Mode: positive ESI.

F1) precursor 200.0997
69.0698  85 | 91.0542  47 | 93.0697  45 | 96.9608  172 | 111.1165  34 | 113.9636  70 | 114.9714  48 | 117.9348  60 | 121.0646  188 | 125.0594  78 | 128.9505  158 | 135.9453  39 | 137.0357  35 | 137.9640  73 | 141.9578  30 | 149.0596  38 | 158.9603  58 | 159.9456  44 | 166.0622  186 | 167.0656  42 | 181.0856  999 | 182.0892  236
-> C10H15O4+; most likely C10H14O4 as [M+H]+. No structure assigned. What was isolated is the M+1 isotope of that ion. It comes off at 7.2 min.

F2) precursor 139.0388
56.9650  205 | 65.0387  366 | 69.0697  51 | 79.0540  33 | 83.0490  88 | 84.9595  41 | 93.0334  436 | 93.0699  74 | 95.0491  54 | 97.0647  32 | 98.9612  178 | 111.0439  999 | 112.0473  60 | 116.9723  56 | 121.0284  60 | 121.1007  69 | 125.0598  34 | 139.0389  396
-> Tentatively 3,4-Dihydroxybenzaldehyde, O=Cc1ccc(O)c(O)c1 (C7H6O3, [M+H]+). It comes off at 7.2 min.
Possible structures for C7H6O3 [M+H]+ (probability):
  3,4-Dihydroxybenzaldehyde, O=Cc1ccc(O)c(O)c1 (0.60)
  2,3-Dihydroxybenzaldehyde, O=Cc1cccc(O)c1O (0.06)
  2,5-Dihydroxybenzaldehyde, O=Cc1cc(O)ccc1O (0.04)
  none of these (0.30)

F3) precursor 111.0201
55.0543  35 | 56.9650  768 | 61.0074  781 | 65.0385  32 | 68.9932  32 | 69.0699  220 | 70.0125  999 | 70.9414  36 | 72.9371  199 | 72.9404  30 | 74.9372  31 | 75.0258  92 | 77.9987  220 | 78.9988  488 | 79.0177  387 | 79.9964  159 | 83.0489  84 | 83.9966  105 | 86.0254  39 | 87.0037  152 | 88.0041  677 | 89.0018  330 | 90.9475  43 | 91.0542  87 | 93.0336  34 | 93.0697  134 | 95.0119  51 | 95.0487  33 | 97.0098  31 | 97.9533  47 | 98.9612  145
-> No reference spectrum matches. No confident formula. It comes off at 7.2 min.

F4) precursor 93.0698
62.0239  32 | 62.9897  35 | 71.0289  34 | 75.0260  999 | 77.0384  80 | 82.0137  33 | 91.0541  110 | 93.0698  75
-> Ion formula C7H9+; adduct and structure open. Some main peaks are unassigned, so the spectrum may be mixed. It comes off at 7.2 min.

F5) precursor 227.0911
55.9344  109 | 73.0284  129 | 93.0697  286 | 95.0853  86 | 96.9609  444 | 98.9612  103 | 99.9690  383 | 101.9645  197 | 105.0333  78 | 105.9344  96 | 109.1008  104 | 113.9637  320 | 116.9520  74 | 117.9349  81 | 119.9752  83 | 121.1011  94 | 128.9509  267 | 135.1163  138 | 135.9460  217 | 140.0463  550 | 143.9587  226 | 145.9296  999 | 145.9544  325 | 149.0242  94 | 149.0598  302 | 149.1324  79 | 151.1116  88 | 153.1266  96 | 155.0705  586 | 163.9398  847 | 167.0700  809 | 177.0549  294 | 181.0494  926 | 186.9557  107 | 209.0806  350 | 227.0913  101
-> C11H15O5+; most likely C11H14O5 as [M+H]+. No structure assigned. It comes off at 7.2 min.

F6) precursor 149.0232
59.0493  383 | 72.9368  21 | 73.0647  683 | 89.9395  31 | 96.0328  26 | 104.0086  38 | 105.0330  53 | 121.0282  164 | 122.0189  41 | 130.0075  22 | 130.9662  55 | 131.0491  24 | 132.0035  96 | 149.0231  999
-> Tentative composition C8H5O3+. A better scan would help confirm this. It comes off at 7.2 min.

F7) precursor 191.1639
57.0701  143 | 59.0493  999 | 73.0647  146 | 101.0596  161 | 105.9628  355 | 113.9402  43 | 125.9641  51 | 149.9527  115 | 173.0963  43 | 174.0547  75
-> C10H23O3+; most likely C10H22O3 as [M+H]+. No structure assigned. Class: Organooxygen compounds. It comes off at 7.2 min.
Possible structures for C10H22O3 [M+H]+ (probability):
  1-(1-butoxypropan-2-yloxy)propan-2-ol, CCCCOCC(C)OCC(C)O (0.18)
  2-(2-butoxypropoxy)propan-1-ol, CCCCOC(C)COC(C)CO (0.05)
  none of these (0.77)

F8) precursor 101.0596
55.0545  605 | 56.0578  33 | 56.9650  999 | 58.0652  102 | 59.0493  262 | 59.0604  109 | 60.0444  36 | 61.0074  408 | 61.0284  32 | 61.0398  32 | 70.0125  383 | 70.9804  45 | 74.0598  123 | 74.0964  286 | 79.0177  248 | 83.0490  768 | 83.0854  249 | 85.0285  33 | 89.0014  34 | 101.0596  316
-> Ion formula C5H9O2+; adduct and structure open. Possibly formed in the source. It comes off at 7.2 min.

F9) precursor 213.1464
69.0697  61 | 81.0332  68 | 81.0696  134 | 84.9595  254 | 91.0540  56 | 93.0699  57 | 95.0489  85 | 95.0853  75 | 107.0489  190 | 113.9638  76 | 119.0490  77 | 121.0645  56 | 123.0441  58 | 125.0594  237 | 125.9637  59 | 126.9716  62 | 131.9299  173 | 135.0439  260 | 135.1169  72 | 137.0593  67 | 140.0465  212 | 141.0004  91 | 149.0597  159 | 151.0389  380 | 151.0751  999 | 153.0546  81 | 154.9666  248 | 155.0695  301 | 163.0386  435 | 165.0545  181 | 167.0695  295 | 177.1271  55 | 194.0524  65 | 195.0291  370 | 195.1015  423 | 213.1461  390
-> Ion formula C10H22NaO3+; adduct and structure open. Another ion of the same compound would help confirm this. Some main peaks are unassigned, so the spectrum may be mixed. It comes off at 7.2 min.

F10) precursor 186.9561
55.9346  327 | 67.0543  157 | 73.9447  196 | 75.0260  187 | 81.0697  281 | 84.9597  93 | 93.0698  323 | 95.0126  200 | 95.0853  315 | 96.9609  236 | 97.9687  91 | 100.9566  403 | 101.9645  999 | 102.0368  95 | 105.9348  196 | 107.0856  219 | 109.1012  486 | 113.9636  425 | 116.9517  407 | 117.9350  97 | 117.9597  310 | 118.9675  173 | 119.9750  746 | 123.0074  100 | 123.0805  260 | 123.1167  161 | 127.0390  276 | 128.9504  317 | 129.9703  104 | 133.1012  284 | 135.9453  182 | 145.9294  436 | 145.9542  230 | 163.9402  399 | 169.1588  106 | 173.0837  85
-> Likely inorganic or metal-containing ion. It comes off at 7.2 min.

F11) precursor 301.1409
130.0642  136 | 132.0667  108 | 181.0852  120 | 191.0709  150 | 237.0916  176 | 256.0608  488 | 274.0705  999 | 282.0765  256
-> Ion formula C16H22NaO4+; adduct and structure open. Another ion of the same compound would help confirm this. Some main peaks are unassigned, so the spectrum may be mixed. It comes off at 7.3 min.

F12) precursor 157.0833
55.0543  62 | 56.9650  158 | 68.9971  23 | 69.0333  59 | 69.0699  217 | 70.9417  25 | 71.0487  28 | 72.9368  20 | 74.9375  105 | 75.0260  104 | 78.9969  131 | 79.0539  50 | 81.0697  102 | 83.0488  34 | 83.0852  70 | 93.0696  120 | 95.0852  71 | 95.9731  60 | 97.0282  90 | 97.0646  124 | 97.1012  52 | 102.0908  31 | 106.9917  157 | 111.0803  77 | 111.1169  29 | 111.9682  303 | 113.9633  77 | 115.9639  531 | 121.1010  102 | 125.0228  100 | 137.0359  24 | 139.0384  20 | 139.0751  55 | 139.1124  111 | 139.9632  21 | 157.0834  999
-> Ion formula C6H14NaO3+; adduct and structure open. Another ion of the same compound would help confirm this. Some main peaks are unassigned, so the spectrum may be mixed. It comes off at 7.3 min.

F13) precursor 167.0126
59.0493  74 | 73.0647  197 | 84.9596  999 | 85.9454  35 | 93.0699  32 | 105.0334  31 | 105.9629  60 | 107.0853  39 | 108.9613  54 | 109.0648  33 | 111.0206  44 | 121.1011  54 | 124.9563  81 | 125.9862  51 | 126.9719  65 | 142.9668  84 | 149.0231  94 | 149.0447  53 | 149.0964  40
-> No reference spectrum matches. No confident formula. By mass alone: 59.0493 C3H7O+. It comes off at 7.3 min.

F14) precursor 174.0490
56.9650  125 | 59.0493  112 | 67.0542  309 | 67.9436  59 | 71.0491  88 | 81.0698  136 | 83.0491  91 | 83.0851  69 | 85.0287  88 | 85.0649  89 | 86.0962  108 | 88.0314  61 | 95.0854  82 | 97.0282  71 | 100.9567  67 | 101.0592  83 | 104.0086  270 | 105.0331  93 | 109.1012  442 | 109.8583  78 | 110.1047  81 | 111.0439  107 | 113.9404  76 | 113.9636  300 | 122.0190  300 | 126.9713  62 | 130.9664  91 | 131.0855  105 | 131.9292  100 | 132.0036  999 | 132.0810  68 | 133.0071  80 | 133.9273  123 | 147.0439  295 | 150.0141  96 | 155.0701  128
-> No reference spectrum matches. No confident formula. It comes off at 7.3 min.

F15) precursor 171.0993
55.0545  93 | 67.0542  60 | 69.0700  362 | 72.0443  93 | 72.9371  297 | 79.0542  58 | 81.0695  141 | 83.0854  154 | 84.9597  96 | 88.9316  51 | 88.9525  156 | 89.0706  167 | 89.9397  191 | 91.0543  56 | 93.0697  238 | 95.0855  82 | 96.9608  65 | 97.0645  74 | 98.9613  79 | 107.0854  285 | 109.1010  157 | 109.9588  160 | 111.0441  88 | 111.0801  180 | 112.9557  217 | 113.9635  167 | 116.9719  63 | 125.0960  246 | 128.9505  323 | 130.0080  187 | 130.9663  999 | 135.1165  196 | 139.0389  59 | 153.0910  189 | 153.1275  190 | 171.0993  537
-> Tentative composition C7H16NaO3+. Another ion of the same compound would help confirm this. Some main peaks are unassigned, so the spectrum may be mixed. It comes off at 7.3 min.

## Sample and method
The study covers: Bacteria, Fungi
MS platform: Q Exactive Plus
Run details: method: reverse phase LC-MS/MS, Q Exactive Plus; extract: 50% methanol soak; material: wood shavings extract
Dataset: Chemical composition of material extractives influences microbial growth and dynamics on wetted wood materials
